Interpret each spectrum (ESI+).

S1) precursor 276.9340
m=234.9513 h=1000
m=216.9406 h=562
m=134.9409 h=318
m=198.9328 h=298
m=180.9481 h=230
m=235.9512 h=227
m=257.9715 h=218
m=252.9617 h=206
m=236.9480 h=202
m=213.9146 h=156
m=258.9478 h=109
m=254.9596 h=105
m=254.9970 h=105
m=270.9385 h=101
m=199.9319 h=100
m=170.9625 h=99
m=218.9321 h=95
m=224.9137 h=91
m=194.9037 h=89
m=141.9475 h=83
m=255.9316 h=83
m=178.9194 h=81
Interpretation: Likely inorganic or metal-containing ion. Eluted at 355 s.

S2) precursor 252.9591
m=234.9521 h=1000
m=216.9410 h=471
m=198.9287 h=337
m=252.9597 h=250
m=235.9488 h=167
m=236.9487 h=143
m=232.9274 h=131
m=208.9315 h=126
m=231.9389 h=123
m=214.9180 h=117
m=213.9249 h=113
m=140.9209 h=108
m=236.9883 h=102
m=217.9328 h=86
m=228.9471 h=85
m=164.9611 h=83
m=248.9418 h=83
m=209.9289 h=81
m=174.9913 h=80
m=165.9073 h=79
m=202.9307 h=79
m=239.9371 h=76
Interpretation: Likely inorganic or metal-containing ion. This scan alone may not settle the call. Eluted at 468 s.

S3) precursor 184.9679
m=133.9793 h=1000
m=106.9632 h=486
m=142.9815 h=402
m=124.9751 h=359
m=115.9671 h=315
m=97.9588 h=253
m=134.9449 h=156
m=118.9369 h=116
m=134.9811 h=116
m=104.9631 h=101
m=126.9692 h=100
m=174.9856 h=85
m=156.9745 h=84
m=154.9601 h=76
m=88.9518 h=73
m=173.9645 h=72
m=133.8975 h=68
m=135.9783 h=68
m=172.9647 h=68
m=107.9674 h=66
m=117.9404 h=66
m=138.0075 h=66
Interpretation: Likely inorganic or metal-containing ion. Eluted at 522 s.

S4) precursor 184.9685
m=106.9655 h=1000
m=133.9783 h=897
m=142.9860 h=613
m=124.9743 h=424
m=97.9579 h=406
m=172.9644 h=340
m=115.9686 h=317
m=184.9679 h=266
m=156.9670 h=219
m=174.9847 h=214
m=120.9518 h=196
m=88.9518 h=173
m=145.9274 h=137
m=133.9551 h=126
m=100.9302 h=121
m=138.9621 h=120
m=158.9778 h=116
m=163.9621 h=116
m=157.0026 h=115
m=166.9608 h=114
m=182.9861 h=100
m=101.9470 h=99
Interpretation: Likely inorganic or metal-containing ion. Eluted at 593 s.

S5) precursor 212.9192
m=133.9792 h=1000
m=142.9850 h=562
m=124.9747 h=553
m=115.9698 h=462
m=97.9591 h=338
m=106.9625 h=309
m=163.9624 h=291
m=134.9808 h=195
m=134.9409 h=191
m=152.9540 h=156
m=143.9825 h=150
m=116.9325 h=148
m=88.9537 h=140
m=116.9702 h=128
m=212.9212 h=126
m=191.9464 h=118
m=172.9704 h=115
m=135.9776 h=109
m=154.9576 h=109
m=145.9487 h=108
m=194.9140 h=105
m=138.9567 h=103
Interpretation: Likely inorganic or metal-containing ion. Eluted at 602 s.

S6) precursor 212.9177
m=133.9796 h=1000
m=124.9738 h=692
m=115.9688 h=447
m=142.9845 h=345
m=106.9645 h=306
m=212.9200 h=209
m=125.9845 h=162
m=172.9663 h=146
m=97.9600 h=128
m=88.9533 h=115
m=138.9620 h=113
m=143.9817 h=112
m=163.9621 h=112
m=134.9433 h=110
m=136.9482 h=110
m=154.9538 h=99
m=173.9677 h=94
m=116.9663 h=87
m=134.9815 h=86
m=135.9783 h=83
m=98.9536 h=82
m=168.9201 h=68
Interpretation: Likely inorganic or metal-containing ion. Eluted at 672 s.

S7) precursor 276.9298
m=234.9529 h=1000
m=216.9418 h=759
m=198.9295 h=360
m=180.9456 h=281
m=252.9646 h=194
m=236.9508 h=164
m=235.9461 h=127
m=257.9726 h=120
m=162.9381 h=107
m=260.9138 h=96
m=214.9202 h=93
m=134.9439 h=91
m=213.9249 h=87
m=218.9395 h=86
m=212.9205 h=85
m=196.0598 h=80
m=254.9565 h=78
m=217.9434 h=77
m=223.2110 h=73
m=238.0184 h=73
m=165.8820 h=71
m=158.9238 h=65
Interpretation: Likely inorganic or metal-containing ion. Eluted at 736 s.

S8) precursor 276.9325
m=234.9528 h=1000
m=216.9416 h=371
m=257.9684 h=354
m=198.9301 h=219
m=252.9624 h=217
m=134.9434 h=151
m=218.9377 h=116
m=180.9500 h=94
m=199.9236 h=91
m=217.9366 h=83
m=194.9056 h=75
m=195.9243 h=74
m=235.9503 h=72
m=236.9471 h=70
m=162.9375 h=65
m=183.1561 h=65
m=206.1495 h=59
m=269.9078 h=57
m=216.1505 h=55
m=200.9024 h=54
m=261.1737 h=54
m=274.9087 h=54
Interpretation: Likely inorganic or metal-containing ion. Eluted at 832 s.

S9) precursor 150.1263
m=150.1285 h=1000 C10H16N+ precursor
m=135.1048 h=822
m=116.9307 h=240
m=134.0961 h=230 C9H12N+ loss of CH4
m=136.1080 h=166
m=120.0827 h=115 C8H10N+ loss of C2H6
m=107.0684 h=95
m=121.0834 h=91
m=134.9409 h=85
m=122.0939 h=80
m=128.0232 h=63
m=111.9743 h=58
m=111.9554 h=54
m=110.0097 h=50
m=110.0566 h=41
Interpretation: Composition C10H16N+; not identified further. This scan alone may not settle the call. Eluted at 895 s.

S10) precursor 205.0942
m=188.0713 h=1000 C11H10NO2+ loss of NH3
m=146.0613 h=369 C9H8NO+ loss of C2H5NO
m=118.0666 h=298 C8H8N+ (*c1c[nH]c2ccccc12)
m=170.0588 h=192 C11H8NO+ loss of H2O + NH3
m=189.0735 h=137
m=144.0792 h=134 C10H10N+ loss of CH3NO2
m=143.0721 h=125
m=142.0628 h=110
m=164.9224 h=106
m=193.9588 h=104
m=184.9691 h=101
m=130.0672 h=88 C9H8N+ indolylmethyl (quinolinium)
m=132.0829 h=88
m=156.9769 h=87
m=138.9623 h=86
m=115.0521 h=85 C4H7N2O2+ loss of C7H6
m=191.9423 h=83
m=117.0542 h=77
m=172.9632 h=75
m=115.9646 h=72
m=188.1136 h=70
m=119.9331 h=69
Interpretation: [M+H]+ of C11H12N2O2, probably Tryptophan, NC(Cc1c[nH]c2ccccc12)C(=O)O. Eluted at 916 s.
Possible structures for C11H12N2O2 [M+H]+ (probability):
- Tryptophan, NC(Cc1c[nH]c2ccccc12)C(=O)O (0.85)
- not listed (0.15)

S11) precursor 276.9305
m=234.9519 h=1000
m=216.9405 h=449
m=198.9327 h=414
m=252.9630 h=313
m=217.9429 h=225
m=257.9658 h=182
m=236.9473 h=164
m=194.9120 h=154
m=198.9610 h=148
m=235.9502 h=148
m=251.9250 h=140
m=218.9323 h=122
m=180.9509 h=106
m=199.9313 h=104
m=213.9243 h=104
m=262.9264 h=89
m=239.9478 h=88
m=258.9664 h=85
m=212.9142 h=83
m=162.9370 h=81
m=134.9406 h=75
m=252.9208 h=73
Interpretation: Likely inorganic or metal-containing ion. Eluted at 971 s.

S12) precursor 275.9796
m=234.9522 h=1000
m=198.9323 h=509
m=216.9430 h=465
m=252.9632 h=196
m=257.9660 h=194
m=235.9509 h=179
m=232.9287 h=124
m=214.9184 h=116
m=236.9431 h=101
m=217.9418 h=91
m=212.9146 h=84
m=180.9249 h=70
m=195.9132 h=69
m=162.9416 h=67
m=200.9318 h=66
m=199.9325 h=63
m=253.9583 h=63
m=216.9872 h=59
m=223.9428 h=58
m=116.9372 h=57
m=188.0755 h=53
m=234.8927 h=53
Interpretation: Likely inorganic or metal-containing ion. Eluted at 984 s.

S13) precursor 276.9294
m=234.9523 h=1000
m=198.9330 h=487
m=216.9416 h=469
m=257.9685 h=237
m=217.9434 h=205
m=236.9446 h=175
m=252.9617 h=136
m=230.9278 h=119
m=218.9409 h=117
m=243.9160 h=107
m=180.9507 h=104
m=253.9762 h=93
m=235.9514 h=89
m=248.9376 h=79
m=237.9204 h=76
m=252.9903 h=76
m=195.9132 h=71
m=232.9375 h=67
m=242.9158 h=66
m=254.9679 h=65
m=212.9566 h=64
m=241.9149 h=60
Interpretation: Likely inorganic or metal-containing ion. Eluted at 1008 s.

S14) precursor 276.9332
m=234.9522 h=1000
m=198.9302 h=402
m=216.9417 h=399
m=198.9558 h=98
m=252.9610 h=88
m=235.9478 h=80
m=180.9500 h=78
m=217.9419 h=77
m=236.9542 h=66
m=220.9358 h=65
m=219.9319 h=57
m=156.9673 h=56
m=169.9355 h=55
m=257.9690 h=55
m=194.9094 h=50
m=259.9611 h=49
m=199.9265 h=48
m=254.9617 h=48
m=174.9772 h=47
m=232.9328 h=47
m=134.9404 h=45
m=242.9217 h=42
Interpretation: Likely inorganic or metal-containing ion. Eluted at 1063 s.

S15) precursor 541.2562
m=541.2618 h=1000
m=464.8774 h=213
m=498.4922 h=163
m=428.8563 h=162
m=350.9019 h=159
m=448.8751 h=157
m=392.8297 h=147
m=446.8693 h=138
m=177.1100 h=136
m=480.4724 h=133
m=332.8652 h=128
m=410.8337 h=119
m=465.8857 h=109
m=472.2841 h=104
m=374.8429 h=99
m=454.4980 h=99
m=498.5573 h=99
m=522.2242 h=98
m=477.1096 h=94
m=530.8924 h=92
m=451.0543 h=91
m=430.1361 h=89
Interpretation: Tentative composition C22H46KO12+. This ion alone may not settle the call. Much of the strong signal is not assigned to this ion. Eluted at 1114 s.

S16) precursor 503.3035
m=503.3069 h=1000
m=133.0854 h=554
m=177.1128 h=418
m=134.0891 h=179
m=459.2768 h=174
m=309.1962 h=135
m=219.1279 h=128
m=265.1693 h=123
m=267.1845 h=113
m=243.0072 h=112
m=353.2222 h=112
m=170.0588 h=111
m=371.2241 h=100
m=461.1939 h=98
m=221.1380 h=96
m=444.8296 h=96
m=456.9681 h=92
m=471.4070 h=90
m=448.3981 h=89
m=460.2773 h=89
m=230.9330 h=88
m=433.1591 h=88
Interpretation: [M+H]+ of C22H46O12, probably undecaethylene glycol, OCCOCCOCCOCCOCCOCCOCCOCCOCCOCCOCCO. Eluted at 1115 s.

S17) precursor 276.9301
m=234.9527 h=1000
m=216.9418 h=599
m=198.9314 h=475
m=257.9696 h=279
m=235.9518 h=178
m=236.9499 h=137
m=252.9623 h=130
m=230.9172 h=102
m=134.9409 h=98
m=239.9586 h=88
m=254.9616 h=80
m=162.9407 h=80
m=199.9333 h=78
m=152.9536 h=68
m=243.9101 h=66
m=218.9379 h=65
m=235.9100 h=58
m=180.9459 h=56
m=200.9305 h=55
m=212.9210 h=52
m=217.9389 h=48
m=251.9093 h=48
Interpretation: Likely inorganic or metal-containing ion. Eluted at 1126 s.

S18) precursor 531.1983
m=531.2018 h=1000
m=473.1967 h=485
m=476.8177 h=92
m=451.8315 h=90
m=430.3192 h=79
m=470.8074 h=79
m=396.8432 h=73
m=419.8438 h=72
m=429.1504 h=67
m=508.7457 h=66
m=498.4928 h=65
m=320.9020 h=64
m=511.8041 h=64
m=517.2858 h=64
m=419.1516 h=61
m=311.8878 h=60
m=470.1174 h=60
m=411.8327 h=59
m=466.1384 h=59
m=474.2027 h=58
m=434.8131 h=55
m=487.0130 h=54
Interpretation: Tentative composition C29H32NaO8+. Eluted at 1141 s.

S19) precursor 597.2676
m=597.2716 h=1000 C31H42NaO10+ precursor
m=539.2658 h=384
m=540.2744 h=126
m=541.2645 h=38
m=481.2681 h=36
m=542.2782 h=23
m=345.1436 h=20 C21H22NaO3+
m=498.1202 h=19
m=541.3188 h=19
m=552.2814 h=16
m=495.2381 h=16
m=228.1812 h=16
m=500.7950 h=15
m=519.2708 h=15
m=102.0528 h=15
m=459.7477 h=15
m=477.8221 h=15
m=405.9513 h=15
m=408.4467 h=15
m=492.2493 h=15
m=120.0833 h=14
m=455.6516 h=14
Interpretation: Tentative composition C31H42NaO10+. Eluted at 1200 s.

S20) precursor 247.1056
m=188.0710 h=1000 C11H10NO2+ (*C(Cc1c[nH]c2ccccc12)C(=O)O)
m=201.1028 h=979 C12H13N2O+ loss of CH2O2
m=159.0928 h=833 C10H11N2+ tryptophan immonium
m=170.0595 h=426 C11H8NO+ loss of C2H7NO2
m=205.0972 h=419 C11H13N2O2+ loss of C2H2O
m=132.0799 h=331 C9H10N+ (*Cc1c[nH]c2ccccc12)
m=130.0653 h=322 C9H8N+ indolylmethyl (quinolinium)
m=187.0892 h=234
m=146.0609 h=228 C9H8NO+
m=142.0652 h=211 C10H8N+
m=144.0791 h=211 C10H10N+
m=230.9253 h=162
m=160.0955 h=160
m=169.0804 h=159
m=189.0740 h=132
m=229.0991 h=121 C13H13N2O2+ loss of H2O
m=247.1021 h=121
m=200.9565 h=113
m=118.0649 h=111 C8H8N+ (*c1c[nH]c2ccccc12)
m=185.9005 h=105
m=239.9357 h=104
m=131.0739 h=102
Interpretation: [M+H]+ of C13H14N2O3, probably N-Acetyltryptophan, CC(=O)NC(Cc1c[nH]c2ccccc12)C(=O)O. Eluted at 1365 s.
Possible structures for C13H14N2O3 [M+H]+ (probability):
- N-Acetyltryptophan, CC(=O)NC(Cc1c[nH]c2ccccc12)C(=O)O (0.85)
- not listed (0.15)

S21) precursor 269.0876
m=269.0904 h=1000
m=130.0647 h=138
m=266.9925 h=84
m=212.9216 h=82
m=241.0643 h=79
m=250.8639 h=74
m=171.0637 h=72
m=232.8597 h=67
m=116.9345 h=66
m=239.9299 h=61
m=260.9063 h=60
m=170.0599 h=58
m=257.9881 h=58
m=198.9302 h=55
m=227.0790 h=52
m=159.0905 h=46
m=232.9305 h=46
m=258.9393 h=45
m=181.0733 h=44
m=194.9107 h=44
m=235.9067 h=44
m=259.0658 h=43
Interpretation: Composition C13H14N2NaO3+; not identified further. This ion alone may not settle the call. Eluted at 1366 s.

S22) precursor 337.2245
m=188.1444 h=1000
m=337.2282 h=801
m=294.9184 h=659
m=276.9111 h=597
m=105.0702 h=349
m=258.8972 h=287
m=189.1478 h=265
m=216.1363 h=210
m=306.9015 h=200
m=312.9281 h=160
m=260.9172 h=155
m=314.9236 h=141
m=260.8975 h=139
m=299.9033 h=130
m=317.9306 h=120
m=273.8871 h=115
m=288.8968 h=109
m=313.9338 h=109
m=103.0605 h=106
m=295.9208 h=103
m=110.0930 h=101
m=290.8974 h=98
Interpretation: Tentative composition C22H29N2O+. Much of the strong signal is not assigned to this ion. Eluted at 1392 s.

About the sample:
Sample origin: Homo sapiens
Instrument: maXis
Study design: Metabolomics of human cystic fibrosis lung tissue samples analysed by mass spectrometry.
Sample: clinical group: cystic fibrosis; material: lung tissue; method: maXis instrument
Data set: CysticFibrosis LungTissue
Keywords: Cysticn Fibrosis, lung
